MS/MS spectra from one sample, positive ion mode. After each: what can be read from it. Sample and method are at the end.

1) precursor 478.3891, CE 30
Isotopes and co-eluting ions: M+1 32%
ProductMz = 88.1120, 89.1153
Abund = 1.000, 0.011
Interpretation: Composition C29H52NO4+; not identified further. Likely class: Steroids and steroid derivatives. A better scan would help confirm this. RT 21.8 min.
Peak assignments: 88.1120 C5H14N+

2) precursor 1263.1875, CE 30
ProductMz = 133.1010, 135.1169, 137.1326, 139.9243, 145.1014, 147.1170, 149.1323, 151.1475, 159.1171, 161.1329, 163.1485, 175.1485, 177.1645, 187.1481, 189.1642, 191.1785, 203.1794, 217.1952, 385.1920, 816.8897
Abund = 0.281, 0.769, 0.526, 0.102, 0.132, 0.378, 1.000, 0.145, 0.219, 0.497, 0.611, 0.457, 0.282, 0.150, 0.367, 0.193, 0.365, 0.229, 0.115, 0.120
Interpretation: By mass alone: 151.1475 C11H19+, 149.1323 C11H17+, 147.1170 C11H15+, 145.1014 C11H13+, 137.1326 C10H17+, 135.1169 C10H15+, 133.1010 C10H13+. RT 21.9 min.

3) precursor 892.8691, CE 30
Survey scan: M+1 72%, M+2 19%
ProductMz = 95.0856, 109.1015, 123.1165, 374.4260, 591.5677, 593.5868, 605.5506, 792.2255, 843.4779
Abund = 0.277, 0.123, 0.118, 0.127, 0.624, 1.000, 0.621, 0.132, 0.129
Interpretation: Ion formula probably C57H114NO5+. RT 21.8 min.

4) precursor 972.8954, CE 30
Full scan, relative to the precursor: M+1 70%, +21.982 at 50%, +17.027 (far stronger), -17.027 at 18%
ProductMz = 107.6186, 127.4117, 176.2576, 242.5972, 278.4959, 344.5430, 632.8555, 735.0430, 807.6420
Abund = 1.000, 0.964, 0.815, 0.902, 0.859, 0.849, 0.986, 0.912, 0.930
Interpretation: Ion formula probably C62H118NO6+. Some main peaks are unassigned, so the spectrum may be mixed. RT 21.8 min.

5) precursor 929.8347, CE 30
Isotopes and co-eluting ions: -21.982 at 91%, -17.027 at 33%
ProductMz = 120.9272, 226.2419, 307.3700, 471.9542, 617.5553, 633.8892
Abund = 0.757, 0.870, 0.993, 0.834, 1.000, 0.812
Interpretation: Ion formula probably C59H110NO6+. The selected precursor is its M+1 isotope peak. RT 21.8 min.

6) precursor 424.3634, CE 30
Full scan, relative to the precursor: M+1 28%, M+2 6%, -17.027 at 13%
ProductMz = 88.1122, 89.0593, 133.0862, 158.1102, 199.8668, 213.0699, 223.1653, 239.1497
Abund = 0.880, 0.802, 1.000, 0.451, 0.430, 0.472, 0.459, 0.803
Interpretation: Ion formula probably C22H50NO6+. Likely class: Organooxygen compounds. RT 21.8 min.

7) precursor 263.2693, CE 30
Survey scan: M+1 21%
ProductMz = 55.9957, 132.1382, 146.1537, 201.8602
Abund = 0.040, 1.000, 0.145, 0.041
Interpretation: Ion formula probably C14H35N2O2+. A better scan would help confirm this. RT 21.9 min.
Peak assignments: 146.1537 C8H20NO+; 132.1382 C7H18NO+

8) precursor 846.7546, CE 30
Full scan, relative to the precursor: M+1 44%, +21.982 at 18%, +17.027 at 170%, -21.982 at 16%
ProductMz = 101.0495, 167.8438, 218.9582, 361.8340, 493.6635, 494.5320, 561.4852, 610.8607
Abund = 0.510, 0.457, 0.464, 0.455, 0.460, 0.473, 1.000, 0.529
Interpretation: Likely formula C53H96O6 ([M+NH4]+, ion C53H100NO6+). Some main peaks are unassigned, so the spectrum may be mixed. RT 21.8 min.

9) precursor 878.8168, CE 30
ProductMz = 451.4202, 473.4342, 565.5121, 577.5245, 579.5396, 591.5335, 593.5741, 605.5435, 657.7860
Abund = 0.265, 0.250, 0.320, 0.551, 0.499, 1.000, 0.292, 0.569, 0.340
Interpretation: Composition C55H108NO6+; not identified further. The spectrum may be mixed. RT 21.8 min.

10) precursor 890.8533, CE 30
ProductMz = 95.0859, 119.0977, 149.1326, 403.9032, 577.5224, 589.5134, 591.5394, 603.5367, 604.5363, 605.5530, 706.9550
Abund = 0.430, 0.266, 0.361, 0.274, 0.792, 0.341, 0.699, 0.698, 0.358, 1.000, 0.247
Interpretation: Ion formula probably C57H112NO5+. A better scan would help confirm this. The spectrum may be mixed. RT 21.8 min.

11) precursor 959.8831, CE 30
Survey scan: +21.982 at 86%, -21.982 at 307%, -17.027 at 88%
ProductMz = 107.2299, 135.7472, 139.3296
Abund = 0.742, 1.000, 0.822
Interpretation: Ion formula probably C61H116NO6+. The selected precursor is its M+1 isotope peak. RT 21.8 min.

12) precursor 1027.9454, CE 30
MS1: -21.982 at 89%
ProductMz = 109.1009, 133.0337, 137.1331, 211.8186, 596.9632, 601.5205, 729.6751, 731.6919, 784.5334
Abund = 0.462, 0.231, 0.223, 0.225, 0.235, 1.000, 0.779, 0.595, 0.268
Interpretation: Ion formula probably C66H124NO6+. The selected precursor is its M+1 isotope peak. RT 21.8 min.

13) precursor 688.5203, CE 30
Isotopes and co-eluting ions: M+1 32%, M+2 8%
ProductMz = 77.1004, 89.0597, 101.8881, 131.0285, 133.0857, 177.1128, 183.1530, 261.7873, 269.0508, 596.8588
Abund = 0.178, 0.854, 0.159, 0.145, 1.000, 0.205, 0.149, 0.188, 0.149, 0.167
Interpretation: Ion formula probably C34H74NO12+. A better scan would help confirm this. RT 21.8 min.
Peak assignments: 269.0508 C8H13O10+; 177.1128 C8H17O4+; 133.0857 C6H13O3+; 89.0597 C4H9O2+
Chance of each structure for C34H70O12 [M+NH4]+: CCCCCCCCCCCCOCCOCCOCCOCCOCCOCCOCCOCCOCCOCCOCCO (11%); CCCCCCCOCCOCCOCCOCCOCCOCCOCCOCCOCCOCCOCCOCCCCC (3%); something else (86%)

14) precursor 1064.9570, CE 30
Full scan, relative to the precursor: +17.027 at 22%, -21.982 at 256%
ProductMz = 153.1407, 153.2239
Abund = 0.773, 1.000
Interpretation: Ion formula probably C69H126NO6+. A better scan would help confirm this. Some main peaks are unassigned, so the spectrum may be mixed. RT 21.8 min.

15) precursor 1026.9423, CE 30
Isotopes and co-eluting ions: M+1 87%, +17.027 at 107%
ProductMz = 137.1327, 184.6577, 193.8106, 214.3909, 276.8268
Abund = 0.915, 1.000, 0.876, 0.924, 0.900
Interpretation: Ion formula probably C66H124NO6+. Some main peaks are unassigned, so the spectrum may be mixed. RT 21.8 min.

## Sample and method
Sample origin: Caenorhabditis elegans
Mass spectrometer: Thermo Orbitrap ID-X Tribrid
Study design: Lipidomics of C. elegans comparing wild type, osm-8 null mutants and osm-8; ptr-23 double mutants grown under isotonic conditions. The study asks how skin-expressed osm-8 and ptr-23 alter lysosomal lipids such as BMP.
Material: whole worms (day 1 adults)
Genotype: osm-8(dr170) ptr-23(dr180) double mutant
Medium: NGM plates with OP50, 51 mM NaCl
Time: day 1 adult
Method: positive mode lipidomics, C18
Dataset: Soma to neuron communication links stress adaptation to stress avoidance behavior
